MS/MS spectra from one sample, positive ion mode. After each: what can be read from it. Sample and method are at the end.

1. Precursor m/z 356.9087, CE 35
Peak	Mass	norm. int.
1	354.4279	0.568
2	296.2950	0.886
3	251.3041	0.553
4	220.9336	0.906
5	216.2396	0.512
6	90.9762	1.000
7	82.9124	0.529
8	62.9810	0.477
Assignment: Likely inorganic or metal-containing ion. This scan alone may not settle the call. RT = 11.6 min

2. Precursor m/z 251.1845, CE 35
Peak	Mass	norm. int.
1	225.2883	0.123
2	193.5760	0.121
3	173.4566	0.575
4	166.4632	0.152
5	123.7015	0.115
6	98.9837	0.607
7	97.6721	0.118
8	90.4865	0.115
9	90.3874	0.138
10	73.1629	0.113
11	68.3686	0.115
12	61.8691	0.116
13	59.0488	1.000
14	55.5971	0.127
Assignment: The ion is C12H27O5+. This scan alone may not settle the call. Some main peaks are unassigned, so the spectrum may be mixed. The spectrum may be mixed. RT = 11.6 min

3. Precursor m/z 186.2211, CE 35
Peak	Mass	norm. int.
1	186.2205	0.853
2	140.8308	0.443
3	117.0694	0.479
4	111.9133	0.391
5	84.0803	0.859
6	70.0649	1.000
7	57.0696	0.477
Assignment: The ion is C12H28N+. RT = 11.6 min

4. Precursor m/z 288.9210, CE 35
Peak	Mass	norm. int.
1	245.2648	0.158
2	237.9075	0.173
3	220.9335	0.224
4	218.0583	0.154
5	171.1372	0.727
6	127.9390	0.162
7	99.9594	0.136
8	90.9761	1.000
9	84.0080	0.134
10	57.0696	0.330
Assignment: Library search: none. No confident formula. RT = 11.6 min

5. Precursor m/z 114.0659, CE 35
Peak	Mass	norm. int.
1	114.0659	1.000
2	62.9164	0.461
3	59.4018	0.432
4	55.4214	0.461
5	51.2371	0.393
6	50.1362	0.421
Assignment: The ion is C4H8N3O+. This scan alone may not settle the call. RT = 11.6 min

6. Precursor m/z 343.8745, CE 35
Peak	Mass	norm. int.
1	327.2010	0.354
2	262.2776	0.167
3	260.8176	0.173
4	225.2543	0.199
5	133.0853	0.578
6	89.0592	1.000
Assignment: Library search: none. No confident formula. The spectrum may be mixed. RT = 11.7 min

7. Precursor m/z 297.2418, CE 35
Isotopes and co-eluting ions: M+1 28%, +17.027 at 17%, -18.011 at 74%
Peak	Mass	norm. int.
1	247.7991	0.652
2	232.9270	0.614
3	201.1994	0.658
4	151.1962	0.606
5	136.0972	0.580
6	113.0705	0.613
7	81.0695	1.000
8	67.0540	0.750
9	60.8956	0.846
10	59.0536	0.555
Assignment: Tentative composition C18H33O3+. Some main peaks are unassigned, so the spectrum may be mixed. RT = 11.7 min

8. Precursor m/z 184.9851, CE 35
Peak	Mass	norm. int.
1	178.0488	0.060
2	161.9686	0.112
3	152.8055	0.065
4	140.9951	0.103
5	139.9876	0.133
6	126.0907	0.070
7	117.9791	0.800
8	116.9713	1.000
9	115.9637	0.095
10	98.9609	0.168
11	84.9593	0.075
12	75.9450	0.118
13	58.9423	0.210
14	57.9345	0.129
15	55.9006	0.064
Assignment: Likely inorganic or metal-containing ion. RT = 11.7 min

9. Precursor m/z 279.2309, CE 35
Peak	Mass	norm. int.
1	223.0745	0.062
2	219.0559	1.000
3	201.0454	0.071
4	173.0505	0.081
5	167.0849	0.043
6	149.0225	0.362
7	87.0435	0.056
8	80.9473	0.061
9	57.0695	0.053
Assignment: The ion is C18H31O2+. This scan alone may not settle the call. Some main peaks are unassigned, so the spectrum may be mixed. The spectrum may be mixed. RT = 11.7 min

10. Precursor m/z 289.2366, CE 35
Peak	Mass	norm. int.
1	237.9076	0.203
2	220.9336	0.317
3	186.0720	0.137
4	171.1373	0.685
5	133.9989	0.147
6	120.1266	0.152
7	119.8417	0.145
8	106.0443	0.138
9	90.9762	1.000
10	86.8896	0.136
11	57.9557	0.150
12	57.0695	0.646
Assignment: Ion C16H33O4+, likely [M+H]+ of C16H32O4; structure open. Some main peaks are unassigned, so the spectrum may be mixed. The spectrum may be mixed. RT = 11.7 min

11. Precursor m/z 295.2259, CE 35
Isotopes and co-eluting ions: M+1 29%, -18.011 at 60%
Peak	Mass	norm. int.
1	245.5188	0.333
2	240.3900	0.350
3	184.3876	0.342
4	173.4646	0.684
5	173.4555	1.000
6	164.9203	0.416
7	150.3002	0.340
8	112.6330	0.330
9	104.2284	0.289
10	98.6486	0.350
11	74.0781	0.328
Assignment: Tentative composition C18H31O3+. This scan alone may not settle the call. Some main peaks are unassigned, so the spectrum may be mixed. RT = 11.8 min

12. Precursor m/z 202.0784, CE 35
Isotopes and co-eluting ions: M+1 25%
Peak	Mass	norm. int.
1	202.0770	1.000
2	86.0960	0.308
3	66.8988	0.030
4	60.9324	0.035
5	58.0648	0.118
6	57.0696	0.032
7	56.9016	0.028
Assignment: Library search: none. No confident formula. RT = 11.8 min

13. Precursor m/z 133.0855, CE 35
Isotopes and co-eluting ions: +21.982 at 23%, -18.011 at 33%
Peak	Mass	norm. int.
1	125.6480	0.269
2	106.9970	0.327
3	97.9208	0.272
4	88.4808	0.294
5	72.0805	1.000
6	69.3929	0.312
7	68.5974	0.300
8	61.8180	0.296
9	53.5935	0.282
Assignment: The ion is C6H13O3+. Some main peaks are unassigned, so the spectrum may be mixed. RT = 11.8 min

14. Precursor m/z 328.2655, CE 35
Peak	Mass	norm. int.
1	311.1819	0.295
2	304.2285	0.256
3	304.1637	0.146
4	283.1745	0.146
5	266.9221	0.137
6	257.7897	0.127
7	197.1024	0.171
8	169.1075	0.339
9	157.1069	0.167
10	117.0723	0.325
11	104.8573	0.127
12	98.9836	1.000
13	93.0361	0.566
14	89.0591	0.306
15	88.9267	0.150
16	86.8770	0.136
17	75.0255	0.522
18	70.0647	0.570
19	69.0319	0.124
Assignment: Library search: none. No confident formula. The spectrum may be mixed. RT = 11.8 min

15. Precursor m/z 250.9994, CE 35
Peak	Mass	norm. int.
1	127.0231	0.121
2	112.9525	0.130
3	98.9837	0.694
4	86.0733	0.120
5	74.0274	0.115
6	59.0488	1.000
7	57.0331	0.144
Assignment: Tentatively Bis-(1-chloro-2-propyl) phosphate, CC(CCl)OP(=O)(O)OC(C)CCl (C6H13Cl2O4P, [M+H]+). This scan alone may not settle the call. The spectrum may be mixed. RT = 11.8 min.
Annotated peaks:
  57.0331: C3H5O+
  59.0488: C3H7O+
Structure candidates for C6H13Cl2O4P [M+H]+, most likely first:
  0.66 Bis-(1-chloro-2-propyl) phosphate, CC(CCl)OP(=O)(O)OC(C)CCl
  0.34 none of these

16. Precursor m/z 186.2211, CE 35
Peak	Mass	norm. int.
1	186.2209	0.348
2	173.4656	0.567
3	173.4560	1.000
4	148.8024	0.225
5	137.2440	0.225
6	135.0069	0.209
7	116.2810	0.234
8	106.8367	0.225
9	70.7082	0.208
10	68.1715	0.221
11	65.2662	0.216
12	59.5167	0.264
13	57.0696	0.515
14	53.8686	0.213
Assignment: The ion is C12H28N+. This scan alone may not settle the call. Some main peaks are unassigned, so the spectrum may be mixed. RT = 11.8 min

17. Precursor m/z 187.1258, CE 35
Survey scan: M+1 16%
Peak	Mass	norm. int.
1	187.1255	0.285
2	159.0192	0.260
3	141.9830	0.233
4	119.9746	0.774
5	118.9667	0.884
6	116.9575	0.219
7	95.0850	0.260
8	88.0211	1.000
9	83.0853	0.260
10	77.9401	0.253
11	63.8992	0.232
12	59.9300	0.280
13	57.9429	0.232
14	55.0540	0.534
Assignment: The ion is C9H19N2S+. This scan alone may not settle the call. Some main peaks are unassigned, so the spectrum may be mixed. RT = 11.9 min

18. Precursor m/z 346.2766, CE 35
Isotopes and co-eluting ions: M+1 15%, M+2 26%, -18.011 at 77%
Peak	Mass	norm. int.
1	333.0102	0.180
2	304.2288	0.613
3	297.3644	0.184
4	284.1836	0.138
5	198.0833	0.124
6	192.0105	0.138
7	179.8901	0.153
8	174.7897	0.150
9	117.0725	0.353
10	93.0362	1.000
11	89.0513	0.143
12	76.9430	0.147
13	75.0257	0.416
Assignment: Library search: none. Candidate ion formulas, none certain: C19H40NO2S+ (score 0.15, explains 46%). Mass differences fit C3H6 to 304.2288. RT = 11.9 min

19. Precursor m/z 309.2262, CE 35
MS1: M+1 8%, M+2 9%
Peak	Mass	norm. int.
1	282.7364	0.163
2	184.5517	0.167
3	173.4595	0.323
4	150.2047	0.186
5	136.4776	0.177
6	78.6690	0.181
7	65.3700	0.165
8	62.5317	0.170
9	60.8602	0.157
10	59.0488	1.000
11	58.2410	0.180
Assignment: The ion is C15H33O6+. This scan alone may not settle the call. Some main peaks are unassigned, so the spectrum may be mixed. RT = 11.9 min

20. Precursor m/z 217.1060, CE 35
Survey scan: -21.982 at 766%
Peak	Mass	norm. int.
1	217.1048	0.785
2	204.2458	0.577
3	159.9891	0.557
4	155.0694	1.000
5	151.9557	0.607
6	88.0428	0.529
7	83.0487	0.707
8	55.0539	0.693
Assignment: Ion C10H17O5+, likely [M+H]+ of C10H16O5; structure open. This scan alone may not settle the call. RT = 11.9 min.
Annotated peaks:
  55.0539: C4H7+
  83.0487: C5H7O+
  155.0694: C8H11O3+
  217.1048: C10H17O5+ precursor
Structure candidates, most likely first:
  0.30 Lactone G (AA-DEG), O=C1CCCCC(=O)OCCOCCO1 as [M+H]+
  0.12 bis(2-hydroxyethyl) hexanedioate, O=C(CCCCC(=O)OCCO)OCCO as [M+H-H2O]+
  0.58 none of these

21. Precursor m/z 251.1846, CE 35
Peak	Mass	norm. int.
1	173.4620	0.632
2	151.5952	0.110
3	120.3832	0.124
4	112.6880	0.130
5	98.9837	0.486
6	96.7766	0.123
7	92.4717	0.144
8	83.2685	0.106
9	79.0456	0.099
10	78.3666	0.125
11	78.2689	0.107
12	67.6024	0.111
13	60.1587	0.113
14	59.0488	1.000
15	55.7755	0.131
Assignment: Ion C12H27O5+, likely [M+H]+ of C12H26O5; structure open. Some main peaks are unassigned, so the spectrum may be mixed. RT = 11.9 min

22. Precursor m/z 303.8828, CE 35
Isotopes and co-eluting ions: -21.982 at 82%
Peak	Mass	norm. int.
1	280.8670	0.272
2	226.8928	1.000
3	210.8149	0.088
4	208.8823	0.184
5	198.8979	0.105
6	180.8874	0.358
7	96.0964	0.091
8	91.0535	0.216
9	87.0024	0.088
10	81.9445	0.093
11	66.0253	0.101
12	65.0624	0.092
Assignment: Likely inorganic or metal-containing ion. RT = 11.9 min

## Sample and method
Sample origin: Homo sapiens
Instrument: Obitrap ID-X Tribrid
Study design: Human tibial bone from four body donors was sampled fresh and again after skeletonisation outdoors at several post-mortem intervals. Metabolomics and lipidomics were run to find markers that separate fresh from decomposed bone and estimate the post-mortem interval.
Material: tibial bone
Time: 834 days post-mortem
Method: HILIC, positive ESI, metabolomics
Clinical group: deceased body donor
Decomposition stage: Skeletonised
Data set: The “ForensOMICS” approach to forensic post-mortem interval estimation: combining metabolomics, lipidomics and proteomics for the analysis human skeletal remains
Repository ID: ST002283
